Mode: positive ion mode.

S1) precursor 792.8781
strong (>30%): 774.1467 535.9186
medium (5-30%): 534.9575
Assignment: Best ion formula, uncertain: C54H112NO+. The selected precursor is its M+2 isotope peak. RT 73.6 min.

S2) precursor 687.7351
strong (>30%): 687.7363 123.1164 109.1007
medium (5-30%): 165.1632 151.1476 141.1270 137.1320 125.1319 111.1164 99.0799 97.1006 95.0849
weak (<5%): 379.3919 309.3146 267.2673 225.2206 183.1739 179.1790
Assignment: Tentative formulas, best first: C48H95O+, score 0.80. If right, neutral C48H94O, [M+H]+. Small ions: 165.1632 C12H21+, 151.1476 C11H19+, 137.1320 C10H17+, 123.1164 C9H15+, 111.1164 C8H15+, 109.1007 C8H13+, 97.1006 C7H13+, 95.0849 C7H11+. RT 72.5 min.

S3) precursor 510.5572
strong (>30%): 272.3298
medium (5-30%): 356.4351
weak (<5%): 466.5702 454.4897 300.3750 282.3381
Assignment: The ion is C34H72NO+. This scan alone may not settle the call. Some main peaks are unassigned, so the spectrum may be mixed. RT 72.3 min.

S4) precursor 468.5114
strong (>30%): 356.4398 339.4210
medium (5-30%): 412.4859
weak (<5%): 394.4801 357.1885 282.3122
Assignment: The ion is C31H66NO+. This scan alone may not settle the call. RT 70.9 min.

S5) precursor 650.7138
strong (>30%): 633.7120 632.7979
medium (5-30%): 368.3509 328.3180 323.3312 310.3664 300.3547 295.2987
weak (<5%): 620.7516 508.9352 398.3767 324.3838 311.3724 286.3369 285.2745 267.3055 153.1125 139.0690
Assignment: Best ion formula, uncertain: C44H92NO+. Estimated probability 0.82. RT 70.9 min.

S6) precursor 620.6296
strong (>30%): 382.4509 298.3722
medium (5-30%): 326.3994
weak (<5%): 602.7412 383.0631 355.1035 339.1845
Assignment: The ion is C41H82NO2+. This scan alone may not settle the call. RT 71.7 min.

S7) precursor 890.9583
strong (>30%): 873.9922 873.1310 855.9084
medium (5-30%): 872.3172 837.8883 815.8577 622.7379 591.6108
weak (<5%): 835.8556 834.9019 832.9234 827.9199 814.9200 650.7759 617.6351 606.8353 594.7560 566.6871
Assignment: Best ion formula, uncertain: C60H124NO2+. This scan alone may not settle the call. RT 73.8 min.

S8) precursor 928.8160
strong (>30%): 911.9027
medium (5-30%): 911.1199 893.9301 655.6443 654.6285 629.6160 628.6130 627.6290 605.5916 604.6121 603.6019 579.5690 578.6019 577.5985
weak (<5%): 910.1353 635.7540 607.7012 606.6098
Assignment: Best ion formula, uncertain: C59H108NO6+. The selected precursor is its M+2 isotope peak. RT 71.9 min.

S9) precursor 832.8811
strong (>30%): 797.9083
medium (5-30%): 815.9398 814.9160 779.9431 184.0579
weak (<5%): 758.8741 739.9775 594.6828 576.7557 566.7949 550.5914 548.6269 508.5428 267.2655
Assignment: Best ion formula, uncertain: C56H114NO2+. This scan alone may not settle the call. Some main peaks are unassigned, so the spectrum may be mixed. RT 73.0 min.

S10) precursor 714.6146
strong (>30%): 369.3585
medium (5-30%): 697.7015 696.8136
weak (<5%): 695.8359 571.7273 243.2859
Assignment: Best ion formula, uncertain: C49H80NO2+. This scan alone may not settle the call. Estimated probability 0.84. RT 72.4 min.

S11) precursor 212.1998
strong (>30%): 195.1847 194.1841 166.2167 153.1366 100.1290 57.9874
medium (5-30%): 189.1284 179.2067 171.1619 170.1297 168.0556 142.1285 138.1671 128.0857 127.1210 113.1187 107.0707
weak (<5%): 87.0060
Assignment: Best ion formula, uncertain: C13H26NO+. Some main peaks are unassigned, so the spectrum may be mixed. RT 75.2 min.

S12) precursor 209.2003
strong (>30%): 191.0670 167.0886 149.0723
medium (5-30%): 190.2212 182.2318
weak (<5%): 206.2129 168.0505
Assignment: The ion is C13H25N2+. This scan alone may not settle the call. Some main peaks are unassigned, so the spectrum may be mixed. RT 75.0 min.

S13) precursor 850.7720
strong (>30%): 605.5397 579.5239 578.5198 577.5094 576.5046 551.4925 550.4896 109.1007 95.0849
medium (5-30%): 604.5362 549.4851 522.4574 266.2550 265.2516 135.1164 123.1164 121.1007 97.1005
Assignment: Best ion formula, uncertain: C53H102NO6+. The selected precursor is its M+2 isotope peak. RT 71.4 min.

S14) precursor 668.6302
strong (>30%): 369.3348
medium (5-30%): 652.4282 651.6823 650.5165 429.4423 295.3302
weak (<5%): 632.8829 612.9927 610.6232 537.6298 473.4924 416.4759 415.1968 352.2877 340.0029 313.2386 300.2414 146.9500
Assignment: Best ion formula, uncertain: C45H82NO2+. Some main peaks are unassigned, so the spectrum may be mixed. RT 74.0 min.

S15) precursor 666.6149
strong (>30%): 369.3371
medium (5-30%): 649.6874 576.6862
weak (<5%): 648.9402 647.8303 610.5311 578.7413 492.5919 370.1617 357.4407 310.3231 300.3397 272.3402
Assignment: The ion is C45H80NO2+. Likely class: Steroids and steroid derivatives. This scan alone may not settle the call. Estimated probability 0.92. RT 73.3 min.

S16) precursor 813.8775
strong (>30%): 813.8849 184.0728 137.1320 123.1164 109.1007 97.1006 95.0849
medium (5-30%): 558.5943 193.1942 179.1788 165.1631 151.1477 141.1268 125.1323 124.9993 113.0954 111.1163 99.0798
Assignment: Small ions: 165.1631 C12H21+, 151.1477 C11H19+, 137.1320 C10H17+, 123.1164 C9H15+, 111.1163 C8H15+, 109.1007 C8H13+, 97.1006 C7H13+, 95.0849 C7H11+. RT 74.6 min.

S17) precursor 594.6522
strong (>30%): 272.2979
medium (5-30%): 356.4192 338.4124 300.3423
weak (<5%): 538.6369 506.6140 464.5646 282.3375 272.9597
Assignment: The ion is C40H84NO+. This scan alone may not settle the call. Some main peaks are unassigned, so the spectrum may be mixed. RT 74.1 min.

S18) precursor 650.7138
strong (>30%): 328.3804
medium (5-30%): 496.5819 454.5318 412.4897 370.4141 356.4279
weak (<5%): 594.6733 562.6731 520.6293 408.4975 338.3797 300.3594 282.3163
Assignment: Best ion formula, uncertain: C44H92NO+. This scan alone may not settle the call. Some main peaks are unassigned, so the spectrum may be mixed. RT 75.4 min.

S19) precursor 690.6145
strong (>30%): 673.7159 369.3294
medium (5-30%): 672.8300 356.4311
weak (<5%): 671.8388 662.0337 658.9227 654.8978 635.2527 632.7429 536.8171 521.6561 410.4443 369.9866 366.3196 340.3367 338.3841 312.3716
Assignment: Best ion formula, uncertain: C47H80NO2+. This scan alone may not settle the call. RT 72.8 min.

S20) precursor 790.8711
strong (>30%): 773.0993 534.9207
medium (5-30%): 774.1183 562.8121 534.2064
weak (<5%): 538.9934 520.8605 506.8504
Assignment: Best ion formula, uncertain: C54H112NO+. This scan alone may not settle the call. RT 73.5 min.

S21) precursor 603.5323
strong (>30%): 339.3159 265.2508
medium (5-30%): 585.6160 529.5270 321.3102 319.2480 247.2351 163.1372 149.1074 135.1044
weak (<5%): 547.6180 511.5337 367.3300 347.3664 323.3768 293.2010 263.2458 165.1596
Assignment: Best ion formula, uncertain: C39H71O4+. RT 72.2 min.

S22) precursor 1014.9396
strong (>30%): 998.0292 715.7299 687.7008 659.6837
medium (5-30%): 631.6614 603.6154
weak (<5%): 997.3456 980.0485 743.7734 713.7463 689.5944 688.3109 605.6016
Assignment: C65H124NO6+; most likely C65H120O6 as [M+NH4]+. No structure assigned. This scan alone may not settle the call. Estimated probability 0.71. RT 74.4 min.

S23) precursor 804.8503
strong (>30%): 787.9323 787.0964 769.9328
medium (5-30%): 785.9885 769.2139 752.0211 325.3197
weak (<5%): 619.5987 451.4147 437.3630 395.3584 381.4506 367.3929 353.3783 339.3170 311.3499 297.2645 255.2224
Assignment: Best ion formula, uncertain: C54H110NO2+. This scan alone may not settle the call. Some main peaks are unassigned, so the spectrum may be mixed. RT 72.4 min.

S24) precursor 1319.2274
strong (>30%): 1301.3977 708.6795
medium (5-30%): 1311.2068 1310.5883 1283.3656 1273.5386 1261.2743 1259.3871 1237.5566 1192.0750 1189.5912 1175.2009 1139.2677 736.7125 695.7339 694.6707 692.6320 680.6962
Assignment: Best ion formula, uncertain: C90H160NO4+. This ion alone may not settle the call. Some main peaks are unassigned, so the spectrum may be mixed. RT 74.0 min.

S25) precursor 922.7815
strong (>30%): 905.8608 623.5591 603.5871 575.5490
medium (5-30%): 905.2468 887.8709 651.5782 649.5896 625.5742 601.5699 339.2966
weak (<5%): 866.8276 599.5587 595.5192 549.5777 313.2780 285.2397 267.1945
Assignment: Fragments: 649.5896 C45H77O2+, 625.5742 C39H77O5+, 623.5591 C39H75O5+, 601.5699 C44H73+. Best ion formula, uncertain: C59H104NO6+. RT 70.7 min.

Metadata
Species: Homo sapiens
Instrument: LTQ Orbitrap Velos
Method: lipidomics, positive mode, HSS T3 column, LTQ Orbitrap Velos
Treatment: mock infection
Material: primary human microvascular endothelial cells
Extract: MPLEx chloroform phase (lipids)
Time: 48 h
Data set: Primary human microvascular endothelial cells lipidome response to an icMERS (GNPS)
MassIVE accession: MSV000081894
